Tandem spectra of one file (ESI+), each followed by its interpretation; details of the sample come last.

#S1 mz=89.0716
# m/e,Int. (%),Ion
72.0452,100.0,C3H6NO+ (NH3 lost)
72.9379,5.6,
87.0047,5.1,
89.0716,7.2,C3H9N2O+ precursor
Annotation: Ion C3H9N2O+, likely [M+H]+ of C3H8N2O; structure open. The spectrum may be mixed. Elutes at 17.5 min. Energy setting: 30.
Candidates for C3H8N2O [M+H]+, with the chance of each: 1,1-Dimethylurea, CN(C)C(N)=O: 0.07; beta-alaninamide, NCCC(N)=O: 0.07; not listed: 0.86

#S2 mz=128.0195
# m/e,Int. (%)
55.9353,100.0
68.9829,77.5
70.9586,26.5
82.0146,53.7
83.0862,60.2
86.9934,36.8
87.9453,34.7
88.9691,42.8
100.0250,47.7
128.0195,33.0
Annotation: Neutral losses: CO to 100.0250, CH2O2 to 82.0146. The spectrum may be mixed. Elutes at 17.5 min. Energy setting: 30.

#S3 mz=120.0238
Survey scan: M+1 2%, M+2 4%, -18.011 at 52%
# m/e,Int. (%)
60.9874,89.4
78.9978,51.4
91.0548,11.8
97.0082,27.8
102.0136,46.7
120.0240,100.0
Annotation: Neutral losses: H2O to 102.0136. Elutes at 17.5 min. Energy setting: 30.

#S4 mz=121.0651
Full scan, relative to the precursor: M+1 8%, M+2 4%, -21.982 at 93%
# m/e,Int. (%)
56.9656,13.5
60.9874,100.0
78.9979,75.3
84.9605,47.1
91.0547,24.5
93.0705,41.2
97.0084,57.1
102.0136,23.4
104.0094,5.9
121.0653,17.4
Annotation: Tentative composition C8H9O+. This spectrum alone may not be enough to confirm it. Some main peaks are unassigned, so the spectrum may be mixed. Elutes at 17.7 min. Energy setting: 30.

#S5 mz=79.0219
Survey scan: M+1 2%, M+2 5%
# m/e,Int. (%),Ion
56.9657,26.5,
61.0115,27.5,C2H5S+ (H2O lost)
62.0193,7.9,
62.9908,3.0,
63.9986,94.8,
67.5106,3.3,
79.0220,100.0,C2H7OS+ precursor
Annotation: Tentative composition C2H7OS+. Elutes at 17.8 min. Energy setting: 30.
Candidates for C2H6OS [M+H]+, with the chance of each: Dimethyl sulfoxide, C[S+](C)[O-]: 0.40; 2-Mercaptoethanol, OCCS: 0.04; not listed: 0.56

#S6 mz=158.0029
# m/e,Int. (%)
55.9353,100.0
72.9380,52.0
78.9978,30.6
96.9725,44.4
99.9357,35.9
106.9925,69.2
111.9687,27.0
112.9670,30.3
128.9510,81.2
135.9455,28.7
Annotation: Reads as inorganic or metal-containing ion. The spectrum may be mixed. Elutes at 17.7 min. Energy setting: 30.

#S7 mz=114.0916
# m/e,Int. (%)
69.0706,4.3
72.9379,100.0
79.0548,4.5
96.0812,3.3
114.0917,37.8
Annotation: Tentative composition C6H12NO+. Some main peaks are unassigned, so the spectrum may be mixed. The spectrum may be mixed. Elutes at 17.7 min. Energy setting: 30.

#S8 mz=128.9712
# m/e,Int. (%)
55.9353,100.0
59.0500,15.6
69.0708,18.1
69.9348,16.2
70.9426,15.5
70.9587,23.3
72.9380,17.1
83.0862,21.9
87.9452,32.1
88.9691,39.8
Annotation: Not annotated. The spectrum may be mixed. Elutes at 17.6 min. Energy setting: 30.

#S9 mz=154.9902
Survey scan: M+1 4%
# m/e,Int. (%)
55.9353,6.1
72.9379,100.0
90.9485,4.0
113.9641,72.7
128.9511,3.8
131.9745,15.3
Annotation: Reads as inorganic or metal-containing ion. Elutes at 17.8 min. Energy setting: 30.

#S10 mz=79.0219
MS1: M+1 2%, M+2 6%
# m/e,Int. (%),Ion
56.9657,20.8,
61.0115,28.9,C2H5S+ (H2O lost)
62.0193,7.7,
62.9908,3.4,
63.9986,93.2,
67.5106,3.2,
79.0220,100.0,C2H7OS+ precursor
Annotation: Tentative composition C2H7OS+. Elutes at 17.6 min. Energy setting: 30.
Candidates for C2H6OS [M+H]+, with the chance of each: Dimethyl sulfoxide, C[S+](C)[O-]: 0.40; 2-Mercaptoethanol, OCCS: 0.04; not listed: 0.56

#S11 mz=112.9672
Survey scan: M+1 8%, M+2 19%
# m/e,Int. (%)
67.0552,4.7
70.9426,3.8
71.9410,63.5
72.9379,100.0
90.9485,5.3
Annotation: Reads as inorganic or metal-containing ion. Elutes at 17.5 min. Energy setting: 30.

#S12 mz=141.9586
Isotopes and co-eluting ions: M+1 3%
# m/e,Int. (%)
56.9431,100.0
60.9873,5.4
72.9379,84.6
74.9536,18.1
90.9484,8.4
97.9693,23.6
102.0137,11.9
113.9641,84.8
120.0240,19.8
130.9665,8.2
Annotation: Reads as inorganic or metal-containing ion. Elutes at 17.8 min. Energy setting: 30.

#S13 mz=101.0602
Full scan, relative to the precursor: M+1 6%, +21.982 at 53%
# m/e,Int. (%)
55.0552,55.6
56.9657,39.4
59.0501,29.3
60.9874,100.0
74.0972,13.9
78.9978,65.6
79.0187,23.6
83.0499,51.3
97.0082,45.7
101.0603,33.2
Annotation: Ion C5H9O2+, likely [M+H]+ of C5H8O2; structure open. Some main peaks are unassigned, so the spectrum may be mixed. Elutes at 17.7 min. Energy setting: 30.

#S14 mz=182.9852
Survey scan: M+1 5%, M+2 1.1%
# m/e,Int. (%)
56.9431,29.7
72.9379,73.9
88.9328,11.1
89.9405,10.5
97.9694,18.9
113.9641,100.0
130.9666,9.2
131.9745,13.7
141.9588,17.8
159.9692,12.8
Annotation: Reads as inorganic or metal-containing ion. Elutes at 17.7 min. Energy setting: 30.

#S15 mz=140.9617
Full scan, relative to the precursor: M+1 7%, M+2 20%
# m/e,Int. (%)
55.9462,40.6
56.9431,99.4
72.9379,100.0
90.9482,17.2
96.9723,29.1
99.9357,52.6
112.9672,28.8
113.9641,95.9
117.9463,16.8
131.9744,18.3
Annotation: Reads as inorganic or metal-containing ion. Elutes at 17.8 min. Energy setting: 30.

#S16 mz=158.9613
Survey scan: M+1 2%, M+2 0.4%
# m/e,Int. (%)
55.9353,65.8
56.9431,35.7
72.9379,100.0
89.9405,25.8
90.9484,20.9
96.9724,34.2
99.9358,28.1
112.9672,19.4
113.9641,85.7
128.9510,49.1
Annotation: Reads as inorganic or metal-containing ion. Elutes at 17.6 min. Energy setting: 30.

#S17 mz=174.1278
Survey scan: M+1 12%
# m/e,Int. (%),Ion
106.0654,4.1,C7H8N+ (C5H8 lost)
118.0654,13.4,C8H8N+ (C4H8 lost)
132.0809,42.9,C9H10N+ (C3H6 lost)
132.9582,2.7,
144.0809,6.3,C10H10N+ (C2H6 lost)
145.0889,10.0,C10H11N+•
146.0966,2.3,C10H12N+ (C2H4 lost)
158.0959,2.3,
159.1043,13.0,C11H13N+•
174.1278,100.0,C12H16N+ precursor
Annotation: Likely 2,2,4-Trimethyl-1,2-dihydroquinoline, CC1=CC(C)(C)Nc2ccccc21 (C12H15N, [M+H]+). Elutes at 17.6 min. Energy setting: 30.
Candidates for C12H15N [M+H]+, with the chance of each: 2,2,4-Trimethyl-1,2-dihydroquinoline, CC1=CC(C)(C)Nc2ccccc21: 0.86; not listed: 0.14

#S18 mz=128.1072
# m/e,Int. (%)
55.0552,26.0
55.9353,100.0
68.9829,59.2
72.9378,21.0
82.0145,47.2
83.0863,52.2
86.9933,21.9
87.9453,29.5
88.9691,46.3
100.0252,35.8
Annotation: Tentative composition C7H14NO+. This spectrum alone may not be enough to confirm it. Some main peaks are unassigned, so the spectrum may be mixed. The spectrum may be mixed. Elutes at 17.7 min. Energy setting: 30.

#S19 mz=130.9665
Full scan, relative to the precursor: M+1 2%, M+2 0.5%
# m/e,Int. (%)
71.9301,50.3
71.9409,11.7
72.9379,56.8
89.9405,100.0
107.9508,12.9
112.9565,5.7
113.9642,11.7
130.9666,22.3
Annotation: Reads as inorganic or metal-containing ion. Elutes at 17.6 min. Energy setting: 30.

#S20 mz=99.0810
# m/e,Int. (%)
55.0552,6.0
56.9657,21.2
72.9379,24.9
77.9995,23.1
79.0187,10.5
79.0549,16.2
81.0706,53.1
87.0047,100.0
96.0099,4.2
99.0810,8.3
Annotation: Composition C6H11O+; not identified further. Some main peaks are unassigned, so the spectrum may be mixed. The spectrum may be mixed. Elutes at 17.5 min. Energy setting: 30.

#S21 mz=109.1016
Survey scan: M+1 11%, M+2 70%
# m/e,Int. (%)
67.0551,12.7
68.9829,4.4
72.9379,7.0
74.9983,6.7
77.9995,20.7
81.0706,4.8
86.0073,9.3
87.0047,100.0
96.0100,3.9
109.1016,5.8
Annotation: Tentative composition C8H13+. This spectrum alone may not be enough to confirm it. Some main peaks are unassigned, so the spectrum may be mixed. Elutes at 17.6 min. Energy setting: 30.

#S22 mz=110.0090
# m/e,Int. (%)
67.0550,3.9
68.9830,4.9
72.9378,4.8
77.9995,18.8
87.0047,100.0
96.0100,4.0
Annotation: Likely magnesium adduct ion: MgC3H4NO2+. The spectrum may be mixed. Elutes at 17.8 min. Energy setting: 30.

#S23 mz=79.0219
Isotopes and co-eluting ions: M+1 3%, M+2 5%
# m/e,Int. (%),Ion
56.9657,27.7,
61.0115,29.6,C2H5S+ (H2O lost)
62.0194,7.1,
62.9908,3.8,
63.9986,95.7,
67.5107,3.7,
79.0220,100.0,C2H7OS+ precursor
Annotation: Tentative composition C2H7OS+. Elutes at 17.5 min. Energy setting: 30.
Candidates for C2H6OS [M+H]+, with the chance of each: Dimethyl sulfoxide, C[S+](C)[O-]: 0.40; 2-Mercaptoethanol, OCCS: 0.04; not listed: 0.56

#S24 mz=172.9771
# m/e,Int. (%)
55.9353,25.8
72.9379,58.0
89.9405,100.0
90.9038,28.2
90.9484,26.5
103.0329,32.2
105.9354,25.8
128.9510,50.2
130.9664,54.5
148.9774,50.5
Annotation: Reads as inorganic or metal-containing ion. The spectrum may be mixed. Elutes at 17.7 min. Energy setting: 30.

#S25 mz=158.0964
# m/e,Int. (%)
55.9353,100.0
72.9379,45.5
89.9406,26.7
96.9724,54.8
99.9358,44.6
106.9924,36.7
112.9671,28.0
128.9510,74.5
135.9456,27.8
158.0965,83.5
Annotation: Tentative composition C11H12N+. May be an in-source fragment. Some main peaks are unassigned, so the spectrum may be mixed. The spectrum may be mixed. Elutes at 17.6 min. Energy setting: 30.

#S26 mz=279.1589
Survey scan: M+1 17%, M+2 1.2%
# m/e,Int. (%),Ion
57.0708,10.6,C4H9+
149.0235,100.0,C8H5O3+ (C8H18O lost)
150.0265,3.4,
Annotation: Tentatively Dibutyl phthalate, CCCCOC(=O)c1ccccc1C(=O)OCCCC or a related isomer (C16H22O4, [M+H]+). Elutes at 17.8 min. Energy setting: 30.
Candidates for C16H22O4 [M+H]+, with the chance of each: Dibutyl phthalate, CCCCOC(=O)c1ccccc1C(=O)OCCCC: 0.68; Diisobutyl phthalate, CC(C)COC(=O)c1ccccc1C(=O)OCC(C)C: 0.09; not listed: 0.23

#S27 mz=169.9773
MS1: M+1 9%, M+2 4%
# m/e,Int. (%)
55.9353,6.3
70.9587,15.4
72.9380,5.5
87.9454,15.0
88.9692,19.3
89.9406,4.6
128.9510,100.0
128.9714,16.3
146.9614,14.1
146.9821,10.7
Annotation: Reads as inorganic or metal-containing ion. Elutes at 17.5 min. Energy setting: 30.

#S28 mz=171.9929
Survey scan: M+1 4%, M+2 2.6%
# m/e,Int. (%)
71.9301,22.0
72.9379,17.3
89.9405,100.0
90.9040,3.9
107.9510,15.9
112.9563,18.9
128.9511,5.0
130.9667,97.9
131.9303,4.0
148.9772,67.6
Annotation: Reads as inorganic or metal-containing ion. Elutes at 17.8 min. Energy setting: 30.

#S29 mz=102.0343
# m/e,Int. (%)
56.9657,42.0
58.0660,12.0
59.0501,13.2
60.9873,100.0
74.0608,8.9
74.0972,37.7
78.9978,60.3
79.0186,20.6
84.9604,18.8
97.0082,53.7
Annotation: No annotation. The spectrum may be mixed. Elutes at 17.7 min. Energy setting: 30.

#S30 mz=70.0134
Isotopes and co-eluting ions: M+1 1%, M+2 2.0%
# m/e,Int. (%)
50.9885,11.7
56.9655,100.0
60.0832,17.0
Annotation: Reads as inorganic or metal-containing ion. This scan alone may not settle the call. Elutes at 17.7 min. Energy setting: 30.

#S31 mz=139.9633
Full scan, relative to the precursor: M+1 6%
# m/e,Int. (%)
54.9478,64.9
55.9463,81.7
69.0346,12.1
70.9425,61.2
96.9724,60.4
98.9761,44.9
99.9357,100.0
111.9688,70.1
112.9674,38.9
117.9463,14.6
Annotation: Reads as inorganic or metal-containing ion. Elutes at 17.8 min. Energy setting: 30.

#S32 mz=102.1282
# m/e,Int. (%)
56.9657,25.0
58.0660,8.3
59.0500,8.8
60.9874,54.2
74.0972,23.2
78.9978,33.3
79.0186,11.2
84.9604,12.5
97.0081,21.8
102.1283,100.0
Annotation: Neutral losses: C2H4 to 74.0972. Small ions: 74.0972 C4H12N+, 58.0660 C3H8N+. The spectrum may be mixed. Elutes at 17.5 min. Energy setting: 30.

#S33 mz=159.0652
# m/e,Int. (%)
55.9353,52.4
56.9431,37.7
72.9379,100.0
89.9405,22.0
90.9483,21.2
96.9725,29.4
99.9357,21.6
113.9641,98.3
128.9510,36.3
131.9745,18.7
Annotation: Ion C7H11O4+, likely [M+H]+ of C7H10O4; structure open. Some main peaks are unassigned, so the spectrum may be mixed. The spectrum may be mixed. Elutes at 17.7 min. Energy setting: 30.

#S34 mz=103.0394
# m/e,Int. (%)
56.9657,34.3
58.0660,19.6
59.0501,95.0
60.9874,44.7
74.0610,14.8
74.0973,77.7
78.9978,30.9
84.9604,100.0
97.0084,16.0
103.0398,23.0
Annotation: Tentative composition C4H7O3+. This spectrum alone may not be enough to confirm it. The spectrum may be mixed. Elutes at 17.7 min. Energy setting: 30.

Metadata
Organism or sample type: Homo sapiens
Instrument: Thermo Q Exactive Orbitrap
Strain: T24 bladder cancer cell line
Material: cultured cells
Time: 24 h
Method: positive mode, reversed phase
Run details: chromatography: Reversed phase; Acquity UPLC HSS T3 (150 x 2.1mm,1.8um); sample source: T24 cells
Title: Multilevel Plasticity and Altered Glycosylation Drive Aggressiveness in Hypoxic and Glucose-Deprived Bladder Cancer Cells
